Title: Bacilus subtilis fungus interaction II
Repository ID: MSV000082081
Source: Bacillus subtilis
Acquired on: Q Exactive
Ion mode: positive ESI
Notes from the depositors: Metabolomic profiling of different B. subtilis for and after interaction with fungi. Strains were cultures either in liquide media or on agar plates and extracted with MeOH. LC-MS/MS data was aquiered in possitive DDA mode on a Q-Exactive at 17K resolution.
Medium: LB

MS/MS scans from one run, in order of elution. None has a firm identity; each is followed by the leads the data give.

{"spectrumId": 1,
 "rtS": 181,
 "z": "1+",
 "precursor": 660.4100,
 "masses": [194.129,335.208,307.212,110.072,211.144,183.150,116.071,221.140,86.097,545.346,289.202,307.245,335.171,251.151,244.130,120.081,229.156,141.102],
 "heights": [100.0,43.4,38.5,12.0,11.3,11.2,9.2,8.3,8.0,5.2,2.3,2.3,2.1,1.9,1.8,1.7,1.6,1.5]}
Low-mass fragments fit 116.071 C5H10NO2+, 110.072 C5H8N3+, 86.097 C5H12N+. No confident formula. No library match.

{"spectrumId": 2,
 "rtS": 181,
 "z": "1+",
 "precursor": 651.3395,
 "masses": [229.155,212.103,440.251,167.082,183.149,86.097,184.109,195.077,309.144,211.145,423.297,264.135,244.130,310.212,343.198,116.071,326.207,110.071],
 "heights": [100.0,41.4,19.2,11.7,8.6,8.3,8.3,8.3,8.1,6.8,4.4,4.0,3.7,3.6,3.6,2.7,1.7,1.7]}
Low-mass fragments fit 167.082 C8H11N2O2+, 86.097 C5H12N+. No confident formula. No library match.

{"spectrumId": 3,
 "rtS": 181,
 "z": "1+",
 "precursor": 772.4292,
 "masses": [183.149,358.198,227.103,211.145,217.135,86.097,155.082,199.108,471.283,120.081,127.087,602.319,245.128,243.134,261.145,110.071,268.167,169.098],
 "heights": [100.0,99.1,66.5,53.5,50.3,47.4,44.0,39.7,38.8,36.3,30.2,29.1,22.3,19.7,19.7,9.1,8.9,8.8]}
Low-mass fragments fit 169.098 C8H13N2O2+, 155.082 C7H11N2O2+, 127.087 C6H11N2O+, 120.081 C8H10N+, 110.071 C5H8N3+, 86.097 C5H12N+. No confident formula. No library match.

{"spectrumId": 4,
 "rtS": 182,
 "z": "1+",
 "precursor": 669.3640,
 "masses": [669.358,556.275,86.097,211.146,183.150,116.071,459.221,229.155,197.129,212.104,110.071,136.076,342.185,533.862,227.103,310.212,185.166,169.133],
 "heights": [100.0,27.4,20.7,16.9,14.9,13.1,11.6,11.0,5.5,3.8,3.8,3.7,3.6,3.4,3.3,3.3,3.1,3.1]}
Low-mass fragments fit 136.076 C8H10NO+, 116.071 C5H10NO2+, 110.071 C5H8N3+, 86.097 C5H12N+. No confident formula. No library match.

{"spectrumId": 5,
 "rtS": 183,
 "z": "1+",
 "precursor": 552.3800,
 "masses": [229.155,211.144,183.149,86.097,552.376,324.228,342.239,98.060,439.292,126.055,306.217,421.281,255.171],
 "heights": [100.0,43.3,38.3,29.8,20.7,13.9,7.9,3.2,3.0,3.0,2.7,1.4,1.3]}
Ranked ion formulas (unconfirmed): C33H50N3O4+ (score 0.63, explains 93%). Under C33H50N3O4+: fragments: 342.239 C17H32N3O4+, 324.228 C17H30N3O3+, 229.155 C11H21N2O3+, 211.144 C11H19N2O2+, 183.149 C10H19N2O+, 86.097 C5H12N+. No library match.

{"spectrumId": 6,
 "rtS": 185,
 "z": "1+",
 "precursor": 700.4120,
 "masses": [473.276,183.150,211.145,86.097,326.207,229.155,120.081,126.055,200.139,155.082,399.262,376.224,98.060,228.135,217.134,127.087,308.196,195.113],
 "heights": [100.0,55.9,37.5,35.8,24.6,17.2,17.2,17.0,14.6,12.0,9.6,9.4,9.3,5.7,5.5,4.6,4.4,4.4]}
Low-mass fragments fit 155.082 C7H11N2O2+, 126.055 C6H8NO2+, 120.081 C8H10N+, 98.060 C5H8NO+, 86.097 C5H12N+. No confident formula. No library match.

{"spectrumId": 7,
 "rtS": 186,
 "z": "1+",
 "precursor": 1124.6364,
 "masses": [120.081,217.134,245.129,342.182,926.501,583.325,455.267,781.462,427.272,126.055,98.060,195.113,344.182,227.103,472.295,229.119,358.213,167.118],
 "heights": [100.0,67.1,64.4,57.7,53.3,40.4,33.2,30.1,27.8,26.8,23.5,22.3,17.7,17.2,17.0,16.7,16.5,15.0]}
Low-mass fragments fit 167.118 C9H15N2O+, 126.055 C6H8NO2+, 120.081 C8H10N+, 98.060 C5H8NO+. No confident formula. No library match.

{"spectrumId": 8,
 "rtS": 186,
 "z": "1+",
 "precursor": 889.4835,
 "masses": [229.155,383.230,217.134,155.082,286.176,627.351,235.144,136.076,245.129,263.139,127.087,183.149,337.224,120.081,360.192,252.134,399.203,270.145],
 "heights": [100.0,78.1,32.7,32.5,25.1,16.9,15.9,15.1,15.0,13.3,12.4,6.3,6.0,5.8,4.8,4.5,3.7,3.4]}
[M+H]+ of C46H64N8O10; a weak lead is CCC(C)C(NC(=O)C1CCCN1C(=O)CNC(=O)C1CCCN1C(=O)C(Cc1ccccc1)NC(=O)C1CCCN1C(=O)C(Cc1ccc(O)cc1)NC(=O)C(N)C(C)C)C(=O)O or something close to it. Class: Carboxylic acids and derivatives. Confidence 0.51.
Assigned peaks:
- 120.081 C8H10N+
- 127.087 C6H11N2O+
- 136.076 C8H10NO+
- 155.082 C7H11N2O2+
- 183.149 C10H19N2O+
- 217.134 C13H17N2O+
- 229.155 C11H21N2O3+
- 235.144 C13H19N2O2+
- 245.129 C14H17N2O2+
- 252.134 C12H18N3O3+
- 263.139 C14H19N2O3+
- 286.176 C13H24N3O4+
- 627.351 C32H47N6O7+
Candidates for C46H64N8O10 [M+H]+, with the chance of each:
- CCC(C)C(NC(=O)C1CCCN1C(=O)CNC(=O)C1CCCN1C(=O)C(Cc1ccccc1)NC(=O)C1CCCN1C(=O)C(Cc1ccc(O)cc1)NC(=O)C(N)C(C)C)C(=O)O (37%)
- CCC(C)C(NC(=O)C1CCCN1C(=O)CNC(=O)C1CCCN1C(=O)C(Cc1ccccc1)NC(=O)C1CCCN1C(=O)C(NC(=O)C(N)Cc1ccc(O)cc1)C(C)C)C(=O)O (in silico) (3%)
- other (60%)

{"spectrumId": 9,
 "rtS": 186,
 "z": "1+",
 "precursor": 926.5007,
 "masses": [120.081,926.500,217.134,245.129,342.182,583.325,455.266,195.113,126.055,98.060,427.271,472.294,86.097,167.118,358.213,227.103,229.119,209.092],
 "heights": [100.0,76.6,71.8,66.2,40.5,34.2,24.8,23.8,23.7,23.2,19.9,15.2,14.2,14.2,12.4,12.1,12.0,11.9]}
[M+H]+ of C45H67N9O12; a weak lead is CCC(C)C(NC(=O)C(Cc1ccccc1)NC(=O)C1CCCN1C(=O)C1CCCN1C(=O)C(N)C(C)C)C(=O)NC(CCC(N)=O)C(=O)N1CCCC1C(=O)NC(CCC(=O)O)C(=O)O or something close to it. Class: Polypeptides. Confidence 0.51.
Assigned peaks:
- 86.097 C5H12N+
- 98.060 C5H8NO+
- 120.081 C8H10N+
- 126.055 C6H8NO2+
- 167.118 C9H15N2O+
- 195.113 C10H15N2O2+
- 209.092 C10H13N2O3+
- 217.134 C13H17N2O+
- 227.103 C10H15N2O4+
- 229.119 C10H17N2O4+
- 245.129 C14H17N2O2+
- 342.182 C19H24N3O3+
- 358.213 C20H28N3O3+
- 926.500 precursor

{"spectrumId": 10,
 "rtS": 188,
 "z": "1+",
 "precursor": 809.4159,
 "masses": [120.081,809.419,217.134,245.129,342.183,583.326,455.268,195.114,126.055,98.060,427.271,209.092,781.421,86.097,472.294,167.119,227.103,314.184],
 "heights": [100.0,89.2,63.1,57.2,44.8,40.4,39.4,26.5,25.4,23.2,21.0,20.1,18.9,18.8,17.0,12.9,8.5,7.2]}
Losses from the precursor: CO to 781.421. Low-mass fragments fit 167.119 C9H15N2O+, 126.055 C6H8NO2+, 120.081 C8H10N+, 98.060 C5H8NO+, 86.097 C5H12N+. No confident formula. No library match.

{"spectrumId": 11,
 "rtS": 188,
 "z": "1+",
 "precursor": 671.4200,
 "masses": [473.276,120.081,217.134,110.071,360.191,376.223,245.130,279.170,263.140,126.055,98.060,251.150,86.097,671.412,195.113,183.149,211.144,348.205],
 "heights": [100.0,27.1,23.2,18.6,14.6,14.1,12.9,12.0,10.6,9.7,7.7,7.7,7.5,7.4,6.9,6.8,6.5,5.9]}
Low-mass fragments fit 126.055 C6H8NO2+, 120.081 C8H10N+, 110.071 C5H8N3+, 98.060 C5H8NO+, 86.097 C5H12N+. No confident formula. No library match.

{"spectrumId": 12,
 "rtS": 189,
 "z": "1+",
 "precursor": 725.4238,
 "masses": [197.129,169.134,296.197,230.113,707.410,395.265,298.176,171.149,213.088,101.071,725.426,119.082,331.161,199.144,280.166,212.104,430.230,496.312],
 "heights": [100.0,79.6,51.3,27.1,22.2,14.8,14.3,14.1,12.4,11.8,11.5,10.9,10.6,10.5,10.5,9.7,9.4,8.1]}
Ion C33H57N8O10+, likely [M+H]+ of C33H56N8O10; structure open. Class: Carboxylic acids and derivatives. Confidence 0.82.
Assigned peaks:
- 101.071 C4H9N2O+
- 119.082 C4H11N2O2+
- 169.134 C9H17N2O+
- 171.149 C9H19N2O+
- 197.129 C10H17N2O2+
- 199.144 C10H19N2O2+
- 212.104 C9H14N3O3+
- 213.088 C9H13N2O4+
- 230.113 C9H16N3O4+
- 280.166 C14H22N3O3+
- 296.197 C15H26N3O3+
- 298.176 C14H24N3O4+
- 331.161 C12H27O10+
- 430.230 C18H32N5O7+
- 496.312 C23H46NO10+
- 707.410 C33H55N8O9+ loss of H2O
- 725.426 precursor

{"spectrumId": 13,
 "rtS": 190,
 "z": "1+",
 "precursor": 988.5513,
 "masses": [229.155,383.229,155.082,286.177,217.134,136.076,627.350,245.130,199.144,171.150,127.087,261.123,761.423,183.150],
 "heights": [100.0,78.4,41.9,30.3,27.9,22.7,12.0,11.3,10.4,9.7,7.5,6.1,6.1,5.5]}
Ion C51H74N9O11+, likely [M+H]+ of C51H73N9O11; structure open. A better scan would help confirm this. Confidence 0.75.
Assigned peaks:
- 127.087 C6H11N2O+
- 136.076 C8H10NO+
- 155.082 C7H11N2O2+
- 171.150 C9H19N2O+
- 183.150 C10H19N2O+
- 199.144 C10H19N2O2+
- 217.134 C13H17N2O+
- 229.155 C11H21N2O3+
- 245.130 C14H17N2O2+
- 261.123 C14H17N2O3+
- 761.423 C41H57N6O8+

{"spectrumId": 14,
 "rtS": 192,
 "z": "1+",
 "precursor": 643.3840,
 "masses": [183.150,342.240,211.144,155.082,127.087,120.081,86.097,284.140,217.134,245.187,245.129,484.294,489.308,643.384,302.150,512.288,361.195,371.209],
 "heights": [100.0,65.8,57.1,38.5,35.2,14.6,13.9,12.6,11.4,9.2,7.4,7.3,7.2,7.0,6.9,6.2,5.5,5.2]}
[M+H]+ of C33H50N6O7; a weak lead is CCC(C)C(NC(=O)C1CCCN1C(=O)C(Cc1ccccc1)NC(=O)C1CCCN1C(=O)CN)C(=O)NC(CC(C)C)C(=O)O or something close to it. Confidence 0.50.
Assigned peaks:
- 86.097 C5H12N+
- 120.081 C8H10N+
- 127.087 C6H11N2O+
- 155.082 C7H11N2O2+
- 183.150 C10H19N2O+
- 211.144 C11H19N2O2+
- 217.134 C13H17N2O+
- 245.129 C14H17N2O2+
- 245.187 C12H25N2O3+
- 284.140 C16H18N3O2+
- 302.150 C16H20N3O3+
- 342.240 C17H32N3O4+
- 371.209 C20H27N4O3+
- 489.308 C26H41N4O5+
- 512.288 C27H38N5O5+
- 643.384 precursor
Candidates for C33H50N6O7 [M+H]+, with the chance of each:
- CCC(C)C(NC(=O)C(NC(=O)C1CCCN1C(=O)C(Cc1ccccc1)NC(=O)C1CCCN1C(=O)CN)C(C)CC)C(=O)O (9%)
- CCC(C)C(NC(=O)C1CCCN1C(=O)C(Cc1ccccc1)NC(=O)C1CCCN1C(=O)CN)C(=O)NC(CC(C)C)C(=O)O (3%)
- other (88%)

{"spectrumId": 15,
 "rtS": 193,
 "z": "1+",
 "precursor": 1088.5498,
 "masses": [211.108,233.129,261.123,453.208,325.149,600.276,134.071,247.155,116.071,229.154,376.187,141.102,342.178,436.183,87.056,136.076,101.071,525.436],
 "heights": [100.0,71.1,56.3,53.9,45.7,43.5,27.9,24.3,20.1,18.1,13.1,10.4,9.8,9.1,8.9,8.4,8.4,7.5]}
Low-mass fragments fit 141.102 C7H13N2O+, 136.076 C8H10NO+, 134.071 C7H8N3+, 116.071 C5H10NO2+, 101.071 C4H9N2O+, 87.056 C3H7N2O+. No confident formula. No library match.

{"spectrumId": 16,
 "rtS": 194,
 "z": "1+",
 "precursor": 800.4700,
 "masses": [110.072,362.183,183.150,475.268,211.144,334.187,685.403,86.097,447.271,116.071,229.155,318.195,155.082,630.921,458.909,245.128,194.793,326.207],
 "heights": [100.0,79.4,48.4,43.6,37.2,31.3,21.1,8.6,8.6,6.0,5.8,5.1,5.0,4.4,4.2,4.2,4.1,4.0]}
Ion C39H62N9O9+, likely [M+H]+ of C39H61N9O9; structure open. Confidence 0.89.
Assigned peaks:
- 86.097 C5H12N+
- 110.072 C5H8N3+
- 116.071 C5H10NO2+
- 155.082 C7H11N2O2+
- 183.150 C10H19N2O+
- 211.144 C11H19N2O2+
- 229.155 C11H21N2O3+
- 245.128 C14H17N2O2+
- 475.268 C23H35N6O5+
- 685.403 C34H53N8O7+

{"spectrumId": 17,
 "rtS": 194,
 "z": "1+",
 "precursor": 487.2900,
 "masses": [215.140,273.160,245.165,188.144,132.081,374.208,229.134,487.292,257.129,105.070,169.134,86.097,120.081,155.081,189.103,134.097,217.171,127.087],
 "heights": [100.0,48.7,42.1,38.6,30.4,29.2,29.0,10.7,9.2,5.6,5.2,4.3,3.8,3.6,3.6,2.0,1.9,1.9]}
Ion C26H39N4O5+, likely [M+H]+ of C26H38N4O5; structure open. Confidence 0.78.
Assigned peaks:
- 86.097 C5H12N+
- 105.070 C8H9+
- 132.081 C9H10N+
- 169.134 C9H17N2O+
- 188.144 C13H18N+
- 215.140 C10H19N2O3+
- 229.134 C14H17N2O+
- 245.165 C15H21N2O+
- 257.129 C15H17N2O2+
- 273.160 C16H21N2O2+
- 374.208 C20H28N3O4+
- 487.292 precursor

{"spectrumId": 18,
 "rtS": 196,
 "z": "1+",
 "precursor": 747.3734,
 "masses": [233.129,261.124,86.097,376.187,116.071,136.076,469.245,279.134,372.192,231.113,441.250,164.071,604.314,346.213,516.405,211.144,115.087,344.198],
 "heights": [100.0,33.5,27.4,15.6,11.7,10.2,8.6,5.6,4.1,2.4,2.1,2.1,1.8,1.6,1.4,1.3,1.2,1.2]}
Ion C39H51N6O9+, likely [M+H]+ of C39H50N6O9; structure open. Confidence 0.86.
Assigned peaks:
- 86.097 C5H12N+
- 116.071 C5H10NO2+
- 136.076 C8H10NO+
- 233.129 C13H17N2O2+
- 261.124 C14H17N2O3+
- 279.134 C14H19N2O4+
- 372.192 C20H26N3O4+
- 376.187 C19H26N3O5+

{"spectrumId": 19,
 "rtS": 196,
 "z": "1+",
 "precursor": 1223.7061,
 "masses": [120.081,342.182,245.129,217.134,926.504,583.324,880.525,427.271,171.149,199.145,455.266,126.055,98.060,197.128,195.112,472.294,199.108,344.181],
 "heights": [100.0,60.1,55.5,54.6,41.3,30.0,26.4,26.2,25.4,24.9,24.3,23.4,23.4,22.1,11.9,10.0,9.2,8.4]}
Ion formula probably C60H95N12O15+. Confidence 0.55.
Assigned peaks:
- 98.060 C5H8NO+
- 120.081 C8H10N+
- 126.055 C6H8NO2+
- 171.149 C9H19N2O+
- 195.112 C10H15N2O2+
- 197.128 C10H17N2O2+
- 199.108 C9H15N2O3+
- 199.145 C10H19N2O2+
- 217.134 C13H17N2O+
- 245.129 C14H17N2O2+
- 342.182 C19H24N3O3+
- 344.181 C15H26N3O6+

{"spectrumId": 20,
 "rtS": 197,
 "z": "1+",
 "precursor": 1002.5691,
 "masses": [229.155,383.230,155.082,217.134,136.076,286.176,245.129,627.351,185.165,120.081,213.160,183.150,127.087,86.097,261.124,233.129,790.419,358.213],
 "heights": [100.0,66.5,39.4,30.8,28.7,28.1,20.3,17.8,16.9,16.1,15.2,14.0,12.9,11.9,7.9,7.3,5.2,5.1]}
Ion formula probably C52H76N9O11+. Confidence 0.56.
Assigned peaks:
- 86.097 C5H12N+
- 120.081 C8H10N+
- 127.087 C6H11N2O+
- 136.076 C8H10NO+
- 155.082 C7H11N2O2+
- 183.150 C10H19N2O+
- 185.165 C10H21N2O+
- 213.160 C11H21N2O2+
- 217.134 C13H17N2O+
- 229.155 C11H21N2O3+
- 233.129 C13H17N2O2+
- 245.129 C14H17N2O2+
- 261.124 C14H17N2O3+
- 286.176 C13H24N3O4+
- 358.213 C20H28N3O3+
- 790.419 C45H60NO11+

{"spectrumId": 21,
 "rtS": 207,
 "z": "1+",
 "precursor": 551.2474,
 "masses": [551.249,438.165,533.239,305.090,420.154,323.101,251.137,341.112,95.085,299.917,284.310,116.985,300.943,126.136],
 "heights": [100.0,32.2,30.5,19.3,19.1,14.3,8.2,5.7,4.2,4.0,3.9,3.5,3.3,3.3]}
Ion C27H36N4NaO7+, likely [M+Na]+ of C27H36N4O7; structure open. Confidence 0.84.
Assigned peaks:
- 95.085 C7H11+
- 251.137 C11H20N2NaO3+
- 305.090 C16H14N2NaO3+
- 323.101 C16H16N2NaO4+
- 341.112 C16H18N2NaO5+
- 420.154 C21H23N3NaO5+
- 438.165 C21H25N3NaO6+
- 533.239 C27H34N4NaO6+ loss of H2O
- 551.249 precursor

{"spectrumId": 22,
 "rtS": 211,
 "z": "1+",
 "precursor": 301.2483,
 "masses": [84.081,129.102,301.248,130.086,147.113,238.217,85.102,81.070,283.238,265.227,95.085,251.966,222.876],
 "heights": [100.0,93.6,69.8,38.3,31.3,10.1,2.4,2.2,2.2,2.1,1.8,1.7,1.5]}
[M+H]+ of C16H32N2O3; best candidate, uncertain: Lys-C10:0, CCCCCCCCCC(=O)NC(CCCCN)C(=O)O. Confidence 0.65.
Assigned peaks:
- 84.081 C5H10N+
- 129.102 C6H13N2O+
- 130.086 C6H12NO2+
- 147.113 C6H15N2O2+
- 238.217 C15H28NO+ loss of CH5NO2
- 301.248 precursor
Candidates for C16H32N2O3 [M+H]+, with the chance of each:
- Lys-C10:0, CCCCCCCCCC(=O)NC(CCCCN)C(=O)O (65%)
- other (35%)

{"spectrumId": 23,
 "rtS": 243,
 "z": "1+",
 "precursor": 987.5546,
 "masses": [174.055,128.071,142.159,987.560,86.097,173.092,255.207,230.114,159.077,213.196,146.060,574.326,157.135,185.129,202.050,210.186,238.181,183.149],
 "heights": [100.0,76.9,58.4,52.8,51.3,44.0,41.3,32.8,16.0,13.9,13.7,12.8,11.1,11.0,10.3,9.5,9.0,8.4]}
Low-mass fragments fit 173.092 C7H13N2O3+, 159.077 C6H11N2O3+, 142.159 C9H20N+, 128.071 C6H10NO2+, 86.097 C5H12N+. No confident formula. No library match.

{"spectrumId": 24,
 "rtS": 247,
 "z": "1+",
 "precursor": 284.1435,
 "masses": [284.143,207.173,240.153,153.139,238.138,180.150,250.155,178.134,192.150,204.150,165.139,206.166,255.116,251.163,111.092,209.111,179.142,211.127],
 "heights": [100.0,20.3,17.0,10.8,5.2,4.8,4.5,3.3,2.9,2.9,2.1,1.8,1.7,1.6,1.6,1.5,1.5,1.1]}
Losses from the precursor: H2S to 250.155, CO2 to 240.153, CH2O2 to 238.138. Ranked ion formulas (unconfirmed): C13H22N3O2S+ (score 0.53, explains 100%). The first would be C13H21N3O2S as [M+H]+. Under C13H22N3O2S+: peaks explained: 255.116 C12H19N2O2S+, 250.155 C13H20N3O2+, 240.153 C12H22N3S+, 238.138 C12H20N3S+, 211.127 C11H19N2S+, 209.111 C11H17N2S+, 206.166 C12H20N3+, 204.150 C12H18N3+, 192.150 C11H18N3+, 180.150 C10H18N3+, 178.134 C10H16N3+, 165.139 C10H17N2+, 153.139 C9H17N2+, 111.092 C6H11N2+. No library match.

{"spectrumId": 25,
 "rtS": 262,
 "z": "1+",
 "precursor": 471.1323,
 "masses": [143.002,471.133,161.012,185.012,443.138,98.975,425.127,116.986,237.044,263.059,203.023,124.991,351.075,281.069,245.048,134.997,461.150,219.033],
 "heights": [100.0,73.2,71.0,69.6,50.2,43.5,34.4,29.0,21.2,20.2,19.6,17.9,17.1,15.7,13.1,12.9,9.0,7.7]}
Losses from the precursor: CO to 443.138, CH2O2 to 425.127. No confident formula. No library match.
